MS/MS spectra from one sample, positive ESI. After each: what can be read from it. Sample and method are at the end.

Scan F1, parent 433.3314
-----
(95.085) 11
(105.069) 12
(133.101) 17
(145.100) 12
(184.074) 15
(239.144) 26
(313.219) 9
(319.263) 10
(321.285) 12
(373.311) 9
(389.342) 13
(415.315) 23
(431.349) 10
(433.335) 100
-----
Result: Losses from the precursor: CO2 to 389.342. By mass alone: 133.101 C10H13+, 105.069 C8H9+, 95.085 C7H11+. RT 9.9 min.

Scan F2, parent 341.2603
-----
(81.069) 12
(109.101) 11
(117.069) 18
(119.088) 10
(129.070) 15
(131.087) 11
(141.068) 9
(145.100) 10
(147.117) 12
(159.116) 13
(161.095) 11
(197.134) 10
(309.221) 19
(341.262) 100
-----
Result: By mass alone: 147.117 C11H15+, 129.070 C10H9+, 109.101 C8H13+. RT 9.0 min.

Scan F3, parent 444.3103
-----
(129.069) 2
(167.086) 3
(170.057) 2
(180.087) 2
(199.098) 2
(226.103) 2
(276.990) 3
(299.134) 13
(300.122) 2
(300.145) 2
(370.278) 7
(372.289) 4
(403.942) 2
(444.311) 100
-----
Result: By mass alone: 167.086 C13H11+, 129.069 C10H9+. RT 4.4 min.

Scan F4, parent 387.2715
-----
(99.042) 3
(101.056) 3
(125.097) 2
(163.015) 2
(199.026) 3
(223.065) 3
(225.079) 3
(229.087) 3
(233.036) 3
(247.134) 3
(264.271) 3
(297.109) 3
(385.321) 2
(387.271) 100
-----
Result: Ion formula probably C19H40NaO6+. Another ion of the same compound would help confirm this. RT 6.9 min.

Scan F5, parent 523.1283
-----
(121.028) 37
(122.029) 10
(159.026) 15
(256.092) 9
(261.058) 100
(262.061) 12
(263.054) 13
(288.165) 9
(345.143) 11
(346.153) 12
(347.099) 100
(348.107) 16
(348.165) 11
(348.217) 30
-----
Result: Unknown. RT 4.5 min.

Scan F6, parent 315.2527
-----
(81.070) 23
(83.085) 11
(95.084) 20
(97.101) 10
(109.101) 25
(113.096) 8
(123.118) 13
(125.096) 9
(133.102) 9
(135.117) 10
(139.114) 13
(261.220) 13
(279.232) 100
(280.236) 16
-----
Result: C18H35O4+; most likely C18H34O4 as [M+H]+. No structure assigned. RT 11.6 min.
Peak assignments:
  279.232 = C18H31O2+
  135.117 = C10H15+
  133.102 = C10H13+
  125.096 = C8H13O+
  123.118 = C9H15+
  113.096 = C7H13O+
  109.101 = C8H13+
  97.101 = C7H13+
  83.085 = C6H11+
  81.070 = C6H9+
Candidates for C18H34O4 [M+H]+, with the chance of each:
  18-hydroxy-(9,10)-epoxy-octadecanoate, O=C(O)CCCCCCCC1OC1CCCCCCCCO, p=0.10
  none of these, p=0.90

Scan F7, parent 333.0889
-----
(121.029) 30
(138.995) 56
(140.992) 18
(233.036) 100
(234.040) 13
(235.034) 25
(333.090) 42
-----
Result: C18H18ClO4+; most likely C18H17ClO4 as [M+H]+. No structure assigned. RT 7.9 min.
Peak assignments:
  333.090 = C18H18ClO4+ (precursor)
  233.036 = C13H10ClO2+
  138.995 = C7H4ClO+
  121.029 = C7H5O2+
Candidates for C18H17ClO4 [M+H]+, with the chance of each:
  methyl 2-[4-(4-chlorobenzoyl)phenoxy]-2-methylpropanoate, COC(=O)C(C)(C)Oc1ccc(C(=O)c2ccc(Cl)cc2)cc1, p=0.23
  2-[4-(4-chlorobenzoyl)phenoxy]-2-methylbutanoic acid, CCC(C)(Oc1ccc(C(=O)c2ccc(Cl)cc2)cc1)C(=O)O, p=0.10
  3-[4-(4-chlorobenzoyl)phenoxy]-2,2-dimethylpropanoic acid, CC(C)(COc1ccc(C(=O)c2ccc(Cl)cc2)cc1)C(=O)O, p=0.04
  ethyl 2-[4-(4-chlorobenzoyl)phenoxy]propanoate, CCOC(=O)C(C)Oc1ccc(C(=O)c2ccc(Cl)cc2)cc1, p=0.03
  none of these, p=0.60

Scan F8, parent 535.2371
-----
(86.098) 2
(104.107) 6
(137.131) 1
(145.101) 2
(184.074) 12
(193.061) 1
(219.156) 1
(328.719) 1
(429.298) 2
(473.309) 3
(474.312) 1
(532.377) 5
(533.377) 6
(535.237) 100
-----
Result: By mass alone: 145.101 C11H13+, 104.107 C5H14NO+. Possible markers: 104.107 (choline). RT 9.0 min.

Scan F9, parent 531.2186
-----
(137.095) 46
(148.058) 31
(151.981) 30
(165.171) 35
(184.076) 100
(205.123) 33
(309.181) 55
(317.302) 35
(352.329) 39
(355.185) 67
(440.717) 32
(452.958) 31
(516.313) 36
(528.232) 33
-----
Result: Losses from the precursor: C6H8O6 to 355.185. RT 6.9 min.

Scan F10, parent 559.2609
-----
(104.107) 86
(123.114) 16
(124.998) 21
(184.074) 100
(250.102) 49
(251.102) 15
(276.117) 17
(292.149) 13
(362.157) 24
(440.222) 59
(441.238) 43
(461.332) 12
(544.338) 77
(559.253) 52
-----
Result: By mass alone: 104.107 C5H14NO+. Possible markers: 104.107 (choline). RT 6.9 min.

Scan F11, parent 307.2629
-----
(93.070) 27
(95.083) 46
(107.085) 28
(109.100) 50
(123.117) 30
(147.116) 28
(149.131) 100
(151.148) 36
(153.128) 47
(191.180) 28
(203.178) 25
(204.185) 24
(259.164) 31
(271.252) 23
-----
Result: Ion formula C20H35O2+; adduct and structure open. RT 5.6 min.

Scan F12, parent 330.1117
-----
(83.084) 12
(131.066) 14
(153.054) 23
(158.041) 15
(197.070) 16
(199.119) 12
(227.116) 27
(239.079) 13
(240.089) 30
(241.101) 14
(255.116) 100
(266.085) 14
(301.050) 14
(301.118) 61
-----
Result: Unknown. RT 4.0 min.

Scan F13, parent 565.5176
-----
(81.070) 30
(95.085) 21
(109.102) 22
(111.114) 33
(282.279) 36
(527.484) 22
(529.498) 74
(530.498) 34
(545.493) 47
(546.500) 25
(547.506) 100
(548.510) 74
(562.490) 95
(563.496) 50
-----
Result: Ion formula probably C36H69O4+. RT 12.6 min.

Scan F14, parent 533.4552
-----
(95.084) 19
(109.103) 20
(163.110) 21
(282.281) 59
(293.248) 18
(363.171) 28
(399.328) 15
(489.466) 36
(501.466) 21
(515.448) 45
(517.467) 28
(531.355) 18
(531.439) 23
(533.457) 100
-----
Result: Ion formula probably C34H61O4+. This scan alone may not settle the call. RT 12.3 min.

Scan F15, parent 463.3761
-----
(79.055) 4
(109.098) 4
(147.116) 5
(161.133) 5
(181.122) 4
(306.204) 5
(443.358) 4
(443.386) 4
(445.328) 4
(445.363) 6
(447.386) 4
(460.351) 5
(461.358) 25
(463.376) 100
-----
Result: Ion formula probably C29H51O4+. This scan alone may not settle the call. RT 10.8 min.

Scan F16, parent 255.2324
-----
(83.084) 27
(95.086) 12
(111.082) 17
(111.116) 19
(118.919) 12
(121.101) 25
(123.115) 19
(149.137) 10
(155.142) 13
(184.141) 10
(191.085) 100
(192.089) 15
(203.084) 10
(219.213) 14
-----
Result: By mass alone: 111.116 C8H15+, 95.086 C7H11+. RT 7.6 min.

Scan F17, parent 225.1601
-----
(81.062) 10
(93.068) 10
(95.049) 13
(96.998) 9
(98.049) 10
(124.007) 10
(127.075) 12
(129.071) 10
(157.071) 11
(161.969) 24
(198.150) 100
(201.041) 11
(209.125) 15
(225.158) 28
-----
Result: Ion formula probably C12H21N2O2+. RT 4.2 min.

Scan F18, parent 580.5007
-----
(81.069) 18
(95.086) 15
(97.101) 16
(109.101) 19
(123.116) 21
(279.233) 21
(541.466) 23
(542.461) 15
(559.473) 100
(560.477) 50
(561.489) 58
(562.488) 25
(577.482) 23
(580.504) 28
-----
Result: Ion formula probably C36H67O5+. What was isolated is the M+1 isotope of that ion. RT 12.0 min.

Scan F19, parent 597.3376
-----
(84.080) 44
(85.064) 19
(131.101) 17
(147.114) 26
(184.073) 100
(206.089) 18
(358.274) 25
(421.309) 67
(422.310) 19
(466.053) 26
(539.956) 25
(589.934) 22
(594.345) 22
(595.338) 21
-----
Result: By mass alone: 84.080 C5H10N+. Possible markers: 84.080 (lysine or pipecolate immonium). RT 4.7 min.

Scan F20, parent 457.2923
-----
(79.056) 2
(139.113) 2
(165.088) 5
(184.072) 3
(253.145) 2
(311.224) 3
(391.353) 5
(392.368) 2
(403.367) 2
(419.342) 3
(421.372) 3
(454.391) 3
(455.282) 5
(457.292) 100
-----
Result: No annotation. RT 9.4 min.

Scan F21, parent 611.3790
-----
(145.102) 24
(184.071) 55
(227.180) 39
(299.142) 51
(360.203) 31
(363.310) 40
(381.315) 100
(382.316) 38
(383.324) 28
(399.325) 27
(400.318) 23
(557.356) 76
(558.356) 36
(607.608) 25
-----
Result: Unassigned. RT 5.6 min.

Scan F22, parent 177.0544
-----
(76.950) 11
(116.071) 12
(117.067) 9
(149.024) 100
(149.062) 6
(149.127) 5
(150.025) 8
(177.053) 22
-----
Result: C10H9O3+; most likely C10H8O3 as [M+H]+. No structure assigned. RT 7.0 min.
Peak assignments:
  177.053 = C10H9O3+ (precursor)
  149.024 = C8H5O3+
Candidates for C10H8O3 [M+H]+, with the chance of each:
  6H-1,2-benzodioxocin-3-one, O=C1C=CCc2ccccc2OO1, p=0.46
  4-methoxy-3-methylidene-1-benzofuran-2-one, C=C1C(=O)Oc2cccc(OC)c21, p=0.06
  5-hydroxyspiro[1-benzofuran-2,1'-cyclopropane]-3-one, O=C1c2cc(O)ccc2OC12CC2, p=0.04
  none of these, p=0.44

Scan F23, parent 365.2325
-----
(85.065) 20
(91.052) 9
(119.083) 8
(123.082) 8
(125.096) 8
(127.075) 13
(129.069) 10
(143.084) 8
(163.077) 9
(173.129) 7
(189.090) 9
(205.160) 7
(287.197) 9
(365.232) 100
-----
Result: Ion formula probably C21H33O5+. RT 7.0 min.

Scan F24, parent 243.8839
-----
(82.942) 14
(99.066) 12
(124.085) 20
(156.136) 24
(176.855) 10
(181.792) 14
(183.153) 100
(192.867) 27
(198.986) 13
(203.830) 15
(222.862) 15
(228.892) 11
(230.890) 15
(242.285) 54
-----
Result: No confident match or formula. RT 14.0 min.

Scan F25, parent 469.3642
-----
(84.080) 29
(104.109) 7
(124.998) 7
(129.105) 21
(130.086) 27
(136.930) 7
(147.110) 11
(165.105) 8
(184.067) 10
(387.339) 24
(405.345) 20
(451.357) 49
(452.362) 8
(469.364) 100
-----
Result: Ion formula probably C26H49N2O5+. RT 7.5 min.

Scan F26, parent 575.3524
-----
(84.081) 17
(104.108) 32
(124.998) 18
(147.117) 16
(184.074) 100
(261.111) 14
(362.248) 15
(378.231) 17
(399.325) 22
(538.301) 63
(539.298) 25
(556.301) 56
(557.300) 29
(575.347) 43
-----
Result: By mass alone: 147.117 C11H15+, 84.081 C5H10N+. Possible markers: 84.081 (lysine or pipecolate immonium). RT 4.8 min.

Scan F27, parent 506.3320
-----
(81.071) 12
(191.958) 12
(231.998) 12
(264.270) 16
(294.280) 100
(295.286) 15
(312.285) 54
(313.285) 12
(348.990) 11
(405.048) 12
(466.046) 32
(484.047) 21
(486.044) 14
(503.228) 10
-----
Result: Ion formula probably C25H48NO9+. RT 4.7 min.

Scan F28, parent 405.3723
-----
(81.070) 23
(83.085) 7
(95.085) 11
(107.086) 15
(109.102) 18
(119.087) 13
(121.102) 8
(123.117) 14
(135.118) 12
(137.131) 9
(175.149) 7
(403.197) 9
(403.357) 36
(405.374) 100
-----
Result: Ion formula probably C27H49O2+. RT 10.8 min.

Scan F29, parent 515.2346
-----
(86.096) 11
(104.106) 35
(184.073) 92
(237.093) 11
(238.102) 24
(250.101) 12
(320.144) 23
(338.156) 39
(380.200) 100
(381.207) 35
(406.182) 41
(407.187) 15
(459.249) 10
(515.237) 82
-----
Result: By mass alone: 86.096 C5H12N+. RT 7.7 min.

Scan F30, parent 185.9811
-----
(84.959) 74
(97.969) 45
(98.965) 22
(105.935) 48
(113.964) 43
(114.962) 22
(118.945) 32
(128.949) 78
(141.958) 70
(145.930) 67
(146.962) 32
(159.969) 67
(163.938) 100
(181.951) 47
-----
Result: Likely inorganic or metal-containing ion. RT 15.0 min.

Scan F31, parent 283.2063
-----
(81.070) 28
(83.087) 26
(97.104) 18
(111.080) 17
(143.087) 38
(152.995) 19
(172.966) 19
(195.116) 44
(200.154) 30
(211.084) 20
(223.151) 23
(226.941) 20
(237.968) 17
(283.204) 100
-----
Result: Ion formula probably C20H27O+. May be an in-source fragment. Much of the strong signal is not assigned to this ion. RT 8.8 min.

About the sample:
Source: Homo sapiens
Mass spectrometer: maXis 4G
Preparation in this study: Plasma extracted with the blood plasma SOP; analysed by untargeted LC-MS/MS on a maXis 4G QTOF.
Material: blood plasma
Clinical group: healthy
Title: Nobel twin study blood plasma
